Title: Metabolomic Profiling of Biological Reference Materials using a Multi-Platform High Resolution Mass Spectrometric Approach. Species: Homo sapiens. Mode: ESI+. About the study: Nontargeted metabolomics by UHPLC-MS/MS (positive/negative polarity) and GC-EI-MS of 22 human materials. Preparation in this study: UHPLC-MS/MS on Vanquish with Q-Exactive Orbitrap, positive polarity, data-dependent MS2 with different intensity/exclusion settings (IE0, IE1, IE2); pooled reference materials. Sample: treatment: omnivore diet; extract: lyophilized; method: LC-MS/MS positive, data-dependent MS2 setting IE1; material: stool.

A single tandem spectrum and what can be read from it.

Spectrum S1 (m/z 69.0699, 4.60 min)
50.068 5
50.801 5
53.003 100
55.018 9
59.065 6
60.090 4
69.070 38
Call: Best ion formula, uncertain: C5H9+. This scan alone may not settle the call.
